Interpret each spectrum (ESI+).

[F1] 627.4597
627.4597: 100 <precursor>; 625.4294: 1; 624.6240: 1; 624.4146: 2; 624.0324: 3; 374.2342: 1; 373.2352: 9 <C21H34NaO4+>; 318.2126: 4; 317.2092: 16 <C18H30NaO3+>; 313.2725: 1; 311.2574: 4; 297.2768: 1; 294.2168: 1; 293.2106: 2; 291.1926: 1 <C16H28NaO3+>; 283.2658: 3; 269.2491: 3 <C17H33O2+>; 255.2319: 3 <C16H31O2+>; 226.9522: 1; 216.9212: 1
ID: Best ion formula, uncertain: C37H64NaO6+. It comes off at 596 s.

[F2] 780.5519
780.5507: 70; 723.4897: 11; 722.4808: 22; 721.4785: 48 <C39H71NaO8P+ loss of C3H9N>; 600.5017: 2; 599.4977: 9; 598.4886: 23; 597.4865: 53; 577.5149: 5; 576.5087: 12; 575.5028: 27; 465.2360: 4; 441.2378: 2; 239.2383: 3; 185.0775: 5; 184.0739: 100; 164.9926: 7 <C2H7NaO5P+>; 146.9821: 94 <C2H5NaO4P+>; 86.0970: 12 <C5H12N+>
ID: Best ion formula, uncertain: C42H80NNaO8P+. Estimated probability 0.62. It comes off at 598 s.

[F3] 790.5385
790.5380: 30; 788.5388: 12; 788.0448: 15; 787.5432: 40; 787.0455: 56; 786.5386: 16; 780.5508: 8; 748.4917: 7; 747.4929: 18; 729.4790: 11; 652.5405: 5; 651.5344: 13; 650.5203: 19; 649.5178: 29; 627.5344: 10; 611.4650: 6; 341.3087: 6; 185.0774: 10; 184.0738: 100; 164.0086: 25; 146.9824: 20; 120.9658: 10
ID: Best ion formula, uncertain: C45H77NO8P+. A better scan would help confirm this. It comes off at 574 s.

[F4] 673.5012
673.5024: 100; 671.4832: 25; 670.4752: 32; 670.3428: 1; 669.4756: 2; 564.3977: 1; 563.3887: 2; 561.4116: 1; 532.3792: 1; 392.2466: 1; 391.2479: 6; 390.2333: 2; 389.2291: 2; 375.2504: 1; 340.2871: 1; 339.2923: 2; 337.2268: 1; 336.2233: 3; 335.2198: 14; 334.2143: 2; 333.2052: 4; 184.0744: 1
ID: Best ion formula, uncertain: C39H70NaO7+. A better scan would help confirm this. It comes off at 585 s.

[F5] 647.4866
647.4863: 100 <precursor>; 645.4714: 2; 644.7675: 1; 644.4475: 2; 644.0992: 1; 507.3642: 1; 392.2481: 1; 391.2468: 7 <C21H36NaO5+>; 336.2232: 2; 335.2199: 10 <C18H32NaO4+>; 315.1951: 1; 314.2798: 1; 313.2744: 2 <C19H37O3+>
ID: C37H68NaO7+; most likely C37H68O7 as [M+Na]+. No structure assigned. Estimated probability 0.71. It comes off at 586 s.

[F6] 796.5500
796.5458: 23 <precursor>; 794.5312: 4; 781.5498: 3; 780.5532: 7; 747.4969: 3; 740.4811: 3; 739.4899: 7 <C39H73NaO9P+ loss of C3H7N>; 738.4786: 10; 737.4719: 22 <C39H71NaO9P+ loss of C3H9N>; 721.4810: 4; 654.5527: 3; 653.5468: 6; 617.4500: 2; 616.5011: 2; 615.4938: 6 <C39H68O3P+>; 614.4836: 9; 613.4824: 21; 361.2738: 2; 185.0756: 5; 184.0739: 100; 146.9822: 9 <C2H5NaO4P+>; 86.0966: 5 <C5H12N+>
ID: Best ion formula, uncertain: C42H80NNaO9P+. Estimated probability 0.64. It comes off at 584 s.

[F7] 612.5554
612.5566: 30 <precursor>; 610.7450: 14; 610.4098: 23; 610.0764: 25; 312.2963: 2; 311.2959: 10 <C20H39O2+>; 284.2664: 20; 283.2639: 92 <C18H35O2+>; 277.1430: 5; 256.2350: 18; 255.2321: 100 <C16H31O2+>; 227.2011: 8 <C14H27O2+>; 184.0758: 2
ID: Best ion formula, uncertain: C37H74NO5+. A better scan would help confirm this. Estimated probability 0.71. It comes off at 573 s.
Candidates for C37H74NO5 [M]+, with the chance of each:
  CCCCCCCCCCCCCCCC(=O)OCC[N+](C)(CCO)CCOC(=O)CCCCCCCCCCCCC (in silico) 0.11
  something else 0.89

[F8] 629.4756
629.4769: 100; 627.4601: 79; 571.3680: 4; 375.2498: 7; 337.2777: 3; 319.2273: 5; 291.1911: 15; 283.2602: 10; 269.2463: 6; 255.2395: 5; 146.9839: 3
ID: Best ion formula, uncertain: C37H66NaO6+. This ion alone may not settle the call. It comes off at 590 s.

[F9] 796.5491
796.5435: 28 <precursor>; 793.5751: 3; 793.5418: 3; 782.5729: 3; 781.5544: 4; 780.5483: 7; 755.4968: 3; 739.4810: 4; 738.4755: 11; 737.4752: 28 <C39H71NaO9P+ loss of C3H9N>; 721.4789: 4; 653.5502: 8; 623.5052: 4; 615.4927: 4 <C39H68O3P+>; 614.4844: 11; 613.4823: 23; 385.2748: 3; 185.0784: 5; 184.0741: 100; 164.0093: 3; 146.9823: 12 <C2H5NaO4P+>; 86.0972: 3
ID: Best ion formula, uncertain: C42H80NNaO9P+. Estimated probability 0.64. It comes off at 588 s.

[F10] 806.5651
806.5667: 37 <precursor>; 804.5499: 18; 803.5643: 3; 749.4989: 3; 748.4942: 12; 747.4944: 24 <C41H73NaO8P+ loss of C3H9N>; 746.4843: 7; 745.4767: 14; 625.5121: 3; 624.5042: 10; 623.4995: 22; 622.4905: 9; 621.4868: 18; 602.5228: 4; 601.5197: 10; 599.5051: 3; 185.0763: 6; 184.0739: 100; 164.9927: 3; 146.9820: 40 <C2H5NaO4P+>; 86.0967: 6 <C5H12N+>
ID: Best ion formula, uncertain: C44H82NNaO8P+. A better scan would help confirm this. Estimated probability 0.70. It comes off at 580 s.

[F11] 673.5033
673.5016: 100 <precursor>; 671.4856: 3; 670.4738: 2; 533.3792: 1; 392.2477: 1; 391.2474: 6; 339.2914: 2 <C21H39O3+>; 336.2247: 3; 335.2197: 12 <C18H32NaO4+>
ID: Best ion formula, uncertain: C39H70NaO7+. It comes off at 590 s.

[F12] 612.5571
612.5577: 41 <precursor>; 331.1959: 3; 312.2979: 2; 311.2965: 8 <C20H39O2+>; 284.2685: 17; 283.2644: 100 <C18H35O2+>; 275.1589: 2; 256.2361: 18; 255.2324: 97 <C16H31O2+>; 228.2054: 2; 227.2008: 6 <C14H27O2+>; 184.0737: 3
ID: Best ion formula, uncertain: C37H74NO5+. A better scan would help confirm this. Estimated probability 0.74. It comes off at 587 s.
Candidates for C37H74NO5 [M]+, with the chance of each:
  CCCCCCCCCCCCCCCC(=O)OCC[N+](C)(CCO)CCOC(=O)CCCCCCCCCCCCC (in silico) 0.11
  something else 0.89

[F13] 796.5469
796.5457: 21 <precursor>; 794.5268: 5; 780.5545: 5; 740.4894: 4; 739.4854: 12; 738.4762: 13; 737.4747: 25 <C39H71NaO9P+ loss of C3H9N>; 735.4590: 4; 721.4827: 3; 654.5516: 4; 653.5519: 11; 616.4990: 4; 615.4962: 9 <C37H68NaO5+>; 614.4844: 10; 613.4813: 27; 611.4678: 3; 385.2785: 3; 185.0768: 5; 184.0743: 100; 164.0104: 3; 146.9818: 13 <C2H5NaO4P+>; 86.0961: 5 <C5H12N+>
ID: Best ion formula, uncertain: C42H80NNaO9P+. Estimated probability 0.64. It comes off at 580 s.

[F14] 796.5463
796.5446: 25; 794.5413: 4; 781.5555: 3; 780.5513: 6; 747.5012: 3; 739.4861: 6; 738.4763: 11; 737.4742: 24 <C39H71NaO9P+ loss of C3H9N>; 721.4739: 4; 654.5576: 4; 653.5510: 9; 623.5057: 3; 615.4902: 4; 614.4855: 12; 613.4825: 29; 597.4875: 3; 385.2761: 2; 361.2731: 3; 185.0773: 8; 184.0737: 100; 146.9818: 13 <C2H5NaO4P+>; 86.0967: 3
ID: Best ion formula, uncertain: C42H80NNaO9P+. Estimated probability 0.64. It comes off at 585 s.

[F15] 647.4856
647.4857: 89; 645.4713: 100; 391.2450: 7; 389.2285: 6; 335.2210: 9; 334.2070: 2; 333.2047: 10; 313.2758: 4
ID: Best ion formula, uncertain: C37H68NaO7+. It comes off at 593 s.

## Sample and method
Organism: Mus musculus
MS platform: impact
Preparation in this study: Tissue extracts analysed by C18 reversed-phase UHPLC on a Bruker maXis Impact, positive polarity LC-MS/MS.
Material: uterus
Method: C18 RP-UHPLC positive maXis Impact
Keywords: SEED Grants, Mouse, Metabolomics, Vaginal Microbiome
